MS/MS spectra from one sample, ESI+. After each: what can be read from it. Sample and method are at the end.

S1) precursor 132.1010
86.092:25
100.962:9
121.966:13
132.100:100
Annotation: Composition C6H14NO2+; not identified further. tR 8.1 min.

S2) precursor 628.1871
111.042:19 <C6H7O2+>
151.142:19
223.066:62
241.071:18 <C11H13O6+>
251.219:23
267.000:19 <C7H7O11+>
283.055:16
284.997:25
285.018:19
299.058:38 <C9H15O11+>
301.053:22 <C12H13O9+>
306.019:21
340.936:17
355.064:100 <C15H15O10+>
356.077:18 <C18H14NO7+>
359.005:20 <C9H11O15+>
366.889:16
371.061:16 <C15H15O11+>
371.100:72
372.084:26
372.127:18 <C16H22NO9+>
445.113:26 <C22H21O10+>
Annotation: Tentative composition C27H34NO16+. tR 8.3 min.

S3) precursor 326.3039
95.083:4
97.067:4
97.103:5
109.098:7
111.118:6 <C8H15+>
139.104:5
145.128:3
177.168:4
181.165:3
193.201:4
216.206:5
221.115:4
227.067:3
267.168:4
267.270:45 <C18H35O+ loss of C2H5NO>
268.279:6
285.231:5
285.277:100 <C18H37O2+ loss of C2H3N>
286.105:4
286.281:20
297.195:4
303.293:21
Annotation: Composition C20H40NO2+; not identified further. A better scan would help confirm this. tR 8.2 min.

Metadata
Organism: Staphylococcus epidermidis
Mass spectrometer: maXis
Preparation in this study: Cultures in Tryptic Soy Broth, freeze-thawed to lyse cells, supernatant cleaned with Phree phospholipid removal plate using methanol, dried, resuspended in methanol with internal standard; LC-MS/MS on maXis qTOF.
Setting: healthy human skin isolate
Extract: methanol
Medium: Tryptic Soy Broth
Material: bacterial culture supernatant extract
Data set: Staphylococcus healthy skin isolates
